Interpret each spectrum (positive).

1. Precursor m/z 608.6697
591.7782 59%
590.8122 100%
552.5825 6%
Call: Best ion formula, uncertain: C41H86NO+. tR 4573 s.

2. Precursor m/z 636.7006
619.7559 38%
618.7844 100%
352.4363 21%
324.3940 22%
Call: Reads as inorganic or metal-containing ion. tR 4574 s.

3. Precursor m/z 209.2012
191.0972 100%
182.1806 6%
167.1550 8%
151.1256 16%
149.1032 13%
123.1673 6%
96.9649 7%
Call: The ion is C13H25N2+. A better scan would help confirm this. Some main peaks are unassigned, so the spectrum may be mixed. tR 4585 s.

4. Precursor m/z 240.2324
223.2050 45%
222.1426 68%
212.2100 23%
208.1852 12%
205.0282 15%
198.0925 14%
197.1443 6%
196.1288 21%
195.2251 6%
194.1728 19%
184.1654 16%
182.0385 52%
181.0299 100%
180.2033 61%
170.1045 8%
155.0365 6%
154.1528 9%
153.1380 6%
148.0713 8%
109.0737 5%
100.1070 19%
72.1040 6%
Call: Best ion formula, uncertain: C15H30NO+. Some main peaks are unassigned, so the spectrum may be mixed. tR 4593 s.

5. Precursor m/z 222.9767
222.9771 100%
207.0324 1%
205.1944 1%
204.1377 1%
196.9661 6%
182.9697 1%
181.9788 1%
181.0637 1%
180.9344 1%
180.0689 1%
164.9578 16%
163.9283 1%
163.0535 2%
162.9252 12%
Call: Reads as inorganic or metal-containing ion. tR 4735 s.

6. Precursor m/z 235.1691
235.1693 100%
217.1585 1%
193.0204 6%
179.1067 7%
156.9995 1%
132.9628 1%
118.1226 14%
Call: Losses from the precursor: C4H8 to 179.1067. No formula scored well. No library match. tR 4736 s.

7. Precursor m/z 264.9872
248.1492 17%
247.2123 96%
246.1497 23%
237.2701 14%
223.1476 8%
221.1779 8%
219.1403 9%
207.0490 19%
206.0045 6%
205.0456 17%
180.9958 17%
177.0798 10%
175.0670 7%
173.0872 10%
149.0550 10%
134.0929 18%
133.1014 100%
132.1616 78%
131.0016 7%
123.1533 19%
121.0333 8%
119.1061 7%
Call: No formula scored well. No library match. tR 4761 s.

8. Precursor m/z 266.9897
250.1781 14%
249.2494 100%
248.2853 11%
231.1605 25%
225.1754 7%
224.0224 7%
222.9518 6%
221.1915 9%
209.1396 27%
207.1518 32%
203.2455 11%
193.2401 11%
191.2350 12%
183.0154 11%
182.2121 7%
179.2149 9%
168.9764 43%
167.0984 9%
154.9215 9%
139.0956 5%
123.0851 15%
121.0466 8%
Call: Reads as inorganic or metal-containing ion. A better scan would help confirm this. tR 4814 s.

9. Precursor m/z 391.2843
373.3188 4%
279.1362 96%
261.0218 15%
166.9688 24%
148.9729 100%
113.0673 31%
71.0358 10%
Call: Best ion formula, uncertain: C24H39O4+. Another ion of the same compound would help confirm this. Some main peaks are unassigned, so the spectrum may be mixed. tR 4848 s.

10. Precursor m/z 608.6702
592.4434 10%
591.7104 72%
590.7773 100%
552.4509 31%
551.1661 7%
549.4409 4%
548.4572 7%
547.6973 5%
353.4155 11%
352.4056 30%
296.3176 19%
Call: Reads as inorganic or metal-containing ion. tR 4890 s.

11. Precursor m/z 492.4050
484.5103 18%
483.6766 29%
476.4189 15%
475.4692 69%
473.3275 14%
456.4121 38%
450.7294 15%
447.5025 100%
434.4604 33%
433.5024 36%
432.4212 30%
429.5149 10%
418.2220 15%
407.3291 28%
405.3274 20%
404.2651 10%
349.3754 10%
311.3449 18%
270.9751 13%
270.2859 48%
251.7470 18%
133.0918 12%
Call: Best ion formula, uncertain: C30H54NO4+. Some main peaks are unassigned, so the spectrum may be mixed. tR 5044 s.

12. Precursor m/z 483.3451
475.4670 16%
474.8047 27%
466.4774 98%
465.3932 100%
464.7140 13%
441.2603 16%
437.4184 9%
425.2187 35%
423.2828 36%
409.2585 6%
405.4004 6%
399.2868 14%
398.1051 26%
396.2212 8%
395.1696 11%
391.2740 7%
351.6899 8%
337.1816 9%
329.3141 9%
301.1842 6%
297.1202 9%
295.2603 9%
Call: Best ion formula, uncertain: C29H48NaO4+. Another ion of the same compound would help confirm this. Some main peaks are unassigned, so the spectrum may be mixed. tR 5051 s.

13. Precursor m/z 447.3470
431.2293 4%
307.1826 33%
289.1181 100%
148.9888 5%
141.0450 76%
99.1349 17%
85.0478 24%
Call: Best ion formula, uncertain: C28H47O4+. A better scan would help confirm this. Some main peaks are unassigned, so the spectrum may be mixed. tR 5127 s.

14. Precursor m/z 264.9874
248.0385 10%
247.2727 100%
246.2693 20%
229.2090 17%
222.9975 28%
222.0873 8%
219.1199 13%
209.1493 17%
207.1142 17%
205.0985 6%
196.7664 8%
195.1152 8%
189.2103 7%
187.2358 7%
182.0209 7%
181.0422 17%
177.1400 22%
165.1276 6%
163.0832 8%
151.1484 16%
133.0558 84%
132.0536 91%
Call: No formula scored well. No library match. tR 5139 s.

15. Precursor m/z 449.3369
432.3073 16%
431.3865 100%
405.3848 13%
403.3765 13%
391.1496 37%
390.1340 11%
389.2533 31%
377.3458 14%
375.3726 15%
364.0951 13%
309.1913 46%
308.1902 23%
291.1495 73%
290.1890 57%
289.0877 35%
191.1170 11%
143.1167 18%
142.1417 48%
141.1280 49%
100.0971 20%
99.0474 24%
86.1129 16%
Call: Best ion formula, uncertain: C26H45N2O4+. Some main peaks are unassigned, so the spectrum may be mixed. tR 5165 s.

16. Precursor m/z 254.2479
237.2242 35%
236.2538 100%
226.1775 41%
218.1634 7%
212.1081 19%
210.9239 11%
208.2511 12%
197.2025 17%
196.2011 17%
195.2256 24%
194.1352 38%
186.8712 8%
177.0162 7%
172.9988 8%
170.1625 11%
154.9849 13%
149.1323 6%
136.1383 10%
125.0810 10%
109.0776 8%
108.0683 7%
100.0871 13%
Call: Best ion formula, uncertain: C16H32NO+. Some main peaks are unassigned, so the spectrum may be mixed. tR 5203 s.

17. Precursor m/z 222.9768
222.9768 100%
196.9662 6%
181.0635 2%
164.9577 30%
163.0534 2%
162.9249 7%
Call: Reads as inorganic or metal-containing ion. tR 5222 s.

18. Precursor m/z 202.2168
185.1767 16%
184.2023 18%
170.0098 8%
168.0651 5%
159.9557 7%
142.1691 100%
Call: Best ion formula, uncertain: C12H28NO+. Some main peaks are unassigned, so the spectrum may be mixed. tR 5293 s.

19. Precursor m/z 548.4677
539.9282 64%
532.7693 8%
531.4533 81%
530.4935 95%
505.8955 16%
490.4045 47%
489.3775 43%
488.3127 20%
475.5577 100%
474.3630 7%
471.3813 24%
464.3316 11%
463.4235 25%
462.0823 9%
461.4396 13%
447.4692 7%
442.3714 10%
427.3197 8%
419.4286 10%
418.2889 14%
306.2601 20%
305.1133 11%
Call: Best ion formula, uncertain: C34H62NO4+. A better scan would help confirm this. Some main peaks are unassigned, so the spectrum may be mixed. tR 5321 s.

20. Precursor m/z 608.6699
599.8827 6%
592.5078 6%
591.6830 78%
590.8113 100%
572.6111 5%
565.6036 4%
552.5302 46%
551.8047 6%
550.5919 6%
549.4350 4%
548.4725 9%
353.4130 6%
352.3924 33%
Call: Reads as inorganic or metal-containing ion. tR 5358 s.

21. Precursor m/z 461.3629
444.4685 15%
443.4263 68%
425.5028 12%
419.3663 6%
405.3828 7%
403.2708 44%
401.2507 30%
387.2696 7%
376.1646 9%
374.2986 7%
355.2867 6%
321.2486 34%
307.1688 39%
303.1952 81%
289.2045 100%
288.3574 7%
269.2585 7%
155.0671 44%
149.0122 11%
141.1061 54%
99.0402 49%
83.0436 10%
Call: Best ion formula, uncertain: C29H49O4+. Some main peaks are unassigned, so the spectrum may be mixed. tR 5401 s.

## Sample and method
Organism: Homo sapiens
Mass spectrometer: LTQ Orbitrap Velos
Treatment: icMERS-CoV infection
Method: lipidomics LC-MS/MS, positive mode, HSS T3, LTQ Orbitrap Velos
Material: primary lung fibroblasts
Time: 36 h
Title: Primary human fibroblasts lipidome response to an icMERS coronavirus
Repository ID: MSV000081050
